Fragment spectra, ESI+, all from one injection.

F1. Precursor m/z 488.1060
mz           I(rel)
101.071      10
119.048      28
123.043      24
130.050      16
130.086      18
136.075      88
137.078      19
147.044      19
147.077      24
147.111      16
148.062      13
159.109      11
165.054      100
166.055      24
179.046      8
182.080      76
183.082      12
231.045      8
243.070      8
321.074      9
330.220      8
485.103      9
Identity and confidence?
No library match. Formula: undetermined. Low-mass fragments fit 147.111 C6H15N2O2+, 130.050 C5H8NO3+, 101.071 C4H9N2O+. RT = 0.6 min

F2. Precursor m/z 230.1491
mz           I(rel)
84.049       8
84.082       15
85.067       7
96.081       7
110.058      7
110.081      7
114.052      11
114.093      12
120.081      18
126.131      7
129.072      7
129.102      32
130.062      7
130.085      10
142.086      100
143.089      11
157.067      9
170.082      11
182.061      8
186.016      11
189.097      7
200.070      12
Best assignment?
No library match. Candidate ion formulas, none certain: C10H20N3O3+ 0.18. Low-mass fragments fit 96.081 C6H10N+, 84.082 C5H10N+. RT = 1.1 min

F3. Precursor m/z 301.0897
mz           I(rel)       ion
95.051       37
96.056       6
97.028       6            C5H5O2+
101.069      5
113.067      7
121.028      69           C7H5O2+
122.067      6
126.024      6
129.100      7
135.070      8
138.993      6
139.038      100          C7H7O3+
145.049      12           C6H9O4+
150.968      6
151.078      8
173.101      6
176.133      6
179.045      6
206.168      6
221.024      6
263.899      7
283.173      7
Identity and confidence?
Tentative composition C13H17O8+. A better scan would help confirm this. RT = 2.2 min

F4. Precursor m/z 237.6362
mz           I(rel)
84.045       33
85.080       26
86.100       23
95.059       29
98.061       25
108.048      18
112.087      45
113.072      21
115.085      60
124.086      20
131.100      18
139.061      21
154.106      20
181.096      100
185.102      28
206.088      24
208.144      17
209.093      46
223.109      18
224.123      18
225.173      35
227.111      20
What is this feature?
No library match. Formula: undetermined. RT = 2.3 min

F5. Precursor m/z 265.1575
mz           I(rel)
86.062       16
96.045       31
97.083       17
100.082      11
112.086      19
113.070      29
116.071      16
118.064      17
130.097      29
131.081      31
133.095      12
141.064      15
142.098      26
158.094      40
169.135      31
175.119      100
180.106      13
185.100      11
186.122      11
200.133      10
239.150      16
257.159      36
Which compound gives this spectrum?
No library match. Formula: undetermined. Low-mass fragments fit 169.135 C9H17N2O+, 116.071 C5H10NO2+. RT = 2.4 min

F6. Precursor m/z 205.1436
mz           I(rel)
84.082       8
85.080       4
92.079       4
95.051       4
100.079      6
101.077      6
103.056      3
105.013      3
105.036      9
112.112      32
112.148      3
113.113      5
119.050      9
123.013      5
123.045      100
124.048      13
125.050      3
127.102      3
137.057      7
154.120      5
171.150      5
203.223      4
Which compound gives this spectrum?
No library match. Formula: undetermined. Low-mass fragments fit 112.112 C7H14N+, 84.082 C5H10N+. RT = 2.5 min

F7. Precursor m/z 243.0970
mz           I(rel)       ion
84.067       3
84.083       6
85.051       3
95.086       3
98.069       3
98.977       3
99.046       9
109.041      6
110.024      29           C5H4NO2+
110.049      2
111.029      7
112.029      2
116.072      3
117.055      8            C5H9O3+
127.014      4
127.050      100          C5H7N2O2+
127.091      3
128.053      12
130.053      3
156.033      2
178.057      2
216.975      3
What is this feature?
[M+H]+ of C10H14N2O5; probably 5-Methyl-3-deoxyuridine, Cc1cn(C2OC(CO)CC2O)c(=O)[nH]c1=O or a near isomer. Class: Pyrimidine nucleosides. RT = 2.6 min.
Structure candidates for C10H14N2O5 [M+H]+, most likely first: Thymidine, Cc1cn(C2CC(O)C(CO)O2)c(=O)[nH]c1=O: 0.30 | Cc1cn(C2CCOC(CO)O2)c(=O)[nH]c1=O: 0.12 | 5-Methyl-3-deoxyuridine, Cc1cn(C2OC(CO)CC2O)c(=O)[nH]c1=O: 0.06 | Cc1cn(C2OCC(O)C2CO)c(=O)nc1O: 0.04 | COC1CC(O)C(n2cc(C)c(=O)[nH]c2=O)O1: 0.03 | other: 0.45

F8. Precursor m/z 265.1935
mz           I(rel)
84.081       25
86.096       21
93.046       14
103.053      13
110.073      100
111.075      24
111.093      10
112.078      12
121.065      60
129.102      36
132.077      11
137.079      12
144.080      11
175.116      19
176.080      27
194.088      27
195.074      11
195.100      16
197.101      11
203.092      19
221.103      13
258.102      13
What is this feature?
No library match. Candidate ion formulas, none certain: C12H29N2O2S+ 0.14. Low-mass fragments fit 111.093 C6H11N2+, 86.096 C5H12N+, 84.081 C5H10N+. RT = 3.0 min

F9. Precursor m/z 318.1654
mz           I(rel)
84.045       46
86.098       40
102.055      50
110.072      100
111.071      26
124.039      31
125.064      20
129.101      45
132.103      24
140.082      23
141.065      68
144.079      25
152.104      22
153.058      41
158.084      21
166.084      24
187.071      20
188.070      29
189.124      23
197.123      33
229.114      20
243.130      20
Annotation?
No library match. Candidate ion formulas, none certain: C13H24N3O6+ 0.14. Losses from the precursor: C5H7NO3 to 189.124. Low-mass fragments fit 102.055 C4H8NO2+, 86.098 C5H12N+, 84.045 C4H6NO+. RT = 3.1 min

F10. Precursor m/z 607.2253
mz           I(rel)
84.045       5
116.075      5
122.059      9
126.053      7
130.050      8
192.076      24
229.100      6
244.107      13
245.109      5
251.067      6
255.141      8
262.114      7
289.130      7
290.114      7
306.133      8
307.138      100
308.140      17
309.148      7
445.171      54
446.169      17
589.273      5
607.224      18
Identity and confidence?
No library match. Formula: undetermined. Losses from the precursor: C6H10O5 to 445.171. Low-mass fragments fit 84.045 C4H6NO+. RT = 3.5 min

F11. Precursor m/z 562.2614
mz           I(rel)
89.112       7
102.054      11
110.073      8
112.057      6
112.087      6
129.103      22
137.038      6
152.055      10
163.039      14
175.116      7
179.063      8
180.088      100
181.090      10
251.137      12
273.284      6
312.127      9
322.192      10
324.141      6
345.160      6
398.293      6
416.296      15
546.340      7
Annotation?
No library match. Formula: undetermined. Low-mass fragments fit 102.054 C4H8NO2+. RT = 3.7 min

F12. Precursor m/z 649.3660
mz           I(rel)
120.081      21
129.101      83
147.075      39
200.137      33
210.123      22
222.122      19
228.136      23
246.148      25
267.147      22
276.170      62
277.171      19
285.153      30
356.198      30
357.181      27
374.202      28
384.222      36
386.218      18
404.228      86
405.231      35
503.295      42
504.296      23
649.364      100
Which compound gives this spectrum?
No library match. Formula: undetermined. Low-mass fragments fit 147.075 C5H11N2O3+. RT = 3.8 min

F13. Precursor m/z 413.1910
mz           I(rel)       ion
110.071      12
115.086      12           C5H11N2O+
129.101      52
130.050      8            C5H8NO3+
135.042      10
136.069      9
145.028      10           C9H5O2+
156.079      8
163.038      100          C9H7O3+
171.150      10           C9H19N2O+
189.122      9            C8H17N2O3+
197.104      9
217.079      18
222.121      10
225.169      16
240.137      20           C16H18NO+
245.080      9
269.123      14           C10H21O8+
328.197      11
345.224      10
355.176      10           C18H27O7+ loss of CH2N2O
401.175      13
Best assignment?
Likely formula C19H28N2O8 ([M+H]+, ion C19H29N2O8+). A better scan would help confirm this. RT = 3.9 min.
Structure candidates for C19H28N2O8 [M+H]+, most likely first: O=C(C=Cc1ccc(O)c(O)c1)NCCCCNCC(=O)C(O)C(O)C(O)CO (in silico): 0.13 | other: 0.87

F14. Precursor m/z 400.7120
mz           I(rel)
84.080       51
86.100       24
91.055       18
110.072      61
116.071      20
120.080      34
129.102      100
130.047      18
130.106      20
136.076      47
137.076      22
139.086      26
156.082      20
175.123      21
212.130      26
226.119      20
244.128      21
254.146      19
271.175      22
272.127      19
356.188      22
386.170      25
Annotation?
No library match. Formula: undetermined. Low-mass fragments fit 136.076 C8H10NO+, 116.071 C5H10NO2+, 91.055 C7H7+, 84.080 C5H10N+. RT = 4.2 min

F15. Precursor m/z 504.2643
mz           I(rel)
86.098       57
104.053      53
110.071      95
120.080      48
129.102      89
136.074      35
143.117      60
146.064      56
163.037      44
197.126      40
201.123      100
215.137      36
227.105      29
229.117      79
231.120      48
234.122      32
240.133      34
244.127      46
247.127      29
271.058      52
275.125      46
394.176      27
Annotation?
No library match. Formula: undetermined. RT = 4.3 min

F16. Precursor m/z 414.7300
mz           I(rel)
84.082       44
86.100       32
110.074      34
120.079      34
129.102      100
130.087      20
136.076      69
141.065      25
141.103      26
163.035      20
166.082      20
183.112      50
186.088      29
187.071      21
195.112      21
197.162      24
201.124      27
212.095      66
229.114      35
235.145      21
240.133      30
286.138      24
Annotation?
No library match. Formula: undetermined. Low-mass fragments fit 130.087 C6H12NO2+, 84.082 C5H10N+. RT = 4.4 min

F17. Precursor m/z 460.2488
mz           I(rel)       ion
84.082       19
85.040       16           C3H5N2O+
110.070      29           C5H8N3+
113.072      16           C5H9N2O+
120.078      30
129.100      64
136.075      100          C8H10NO+
144.077      19           C5H10N3O2+
159.111      21
163.038      24           C9H7O3+
171.110      25
173.126      34
177.053      15
199.105      15           C4H15N4O5+
212.136      19           C5H18N5O4+
215.110      15
225.166      14           C6H21N6O3+
237.133      52
241.121      16
254.157      30
276.093      15           C8H14N5O6+
301.069      15
Annotation?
Tentative composition C18H34N7O7+. This spectrum alone may not be enough to confirm it. RT = 4.7 min

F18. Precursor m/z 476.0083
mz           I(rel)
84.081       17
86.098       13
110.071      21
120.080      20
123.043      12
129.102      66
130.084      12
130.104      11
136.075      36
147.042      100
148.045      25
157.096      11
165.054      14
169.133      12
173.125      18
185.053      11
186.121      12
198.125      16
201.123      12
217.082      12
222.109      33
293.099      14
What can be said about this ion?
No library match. Formula: undetermined. Low-mass fragments fit 86.098 C5H12N+, 84.081 C5H10N+. RT = 4.7 min

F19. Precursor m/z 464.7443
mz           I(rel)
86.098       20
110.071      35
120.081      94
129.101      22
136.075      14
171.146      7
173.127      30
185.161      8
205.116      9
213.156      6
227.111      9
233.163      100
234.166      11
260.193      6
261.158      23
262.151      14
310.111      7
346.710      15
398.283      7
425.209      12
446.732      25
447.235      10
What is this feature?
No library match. Formula: undetermined. Losses from the precursor: H2O to 446.732. Low-mass fragments fit 86.098 C5H12N+. RT = 4.8 min

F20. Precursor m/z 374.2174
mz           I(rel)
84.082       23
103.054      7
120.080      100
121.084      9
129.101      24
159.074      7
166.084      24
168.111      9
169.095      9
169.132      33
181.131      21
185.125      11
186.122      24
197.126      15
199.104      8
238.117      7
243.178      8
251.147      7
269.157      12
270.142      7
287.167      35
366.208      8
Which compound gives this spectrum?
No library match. Formula: undetermined. Low-mass fragments fit 103.054 C8H7+, 84.082 C5H10N+. RT = 4.8 min

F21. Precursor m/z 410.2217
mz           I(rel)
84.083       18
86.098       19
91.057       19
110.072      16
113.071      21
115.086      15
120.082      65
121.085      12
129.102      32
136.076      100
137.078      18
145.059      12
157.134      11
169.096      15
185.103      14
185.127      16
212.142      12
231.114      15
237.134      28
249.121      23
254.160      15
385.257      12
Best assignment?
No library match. Formula: undetermined. Low-mass fragments fit 145.059 C5H9N2O3+, 115.086 C5H11N2O+, 113.071 C5H9N2O+. RT = 5.0 min

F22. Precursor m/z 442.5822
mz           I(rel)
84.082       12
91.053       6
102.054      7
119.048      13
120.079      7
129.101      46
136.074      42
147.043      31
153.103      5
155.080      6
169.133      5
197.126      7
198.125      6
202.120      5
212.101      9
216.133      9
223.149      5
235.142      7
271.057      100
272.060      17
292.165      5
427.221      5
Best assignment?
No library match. Formula: undetermined. Low-mass fragments fit 153.103 C8H13N2O+, 102.054 C4H8NO2+, 84.082 C5H10N+. RT = 5.0 min

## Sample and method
Organism: Solanum tuberosum
Mass spectrometer: maXis Impact
Material: potato tuber
Flesh color: Red
Method: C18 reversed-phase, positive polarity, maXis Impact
Treatment: Baked
Strain: Mountain Rose
Title: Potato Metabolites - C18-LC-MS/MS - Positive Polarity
Tags: Potato metabolites
Accession: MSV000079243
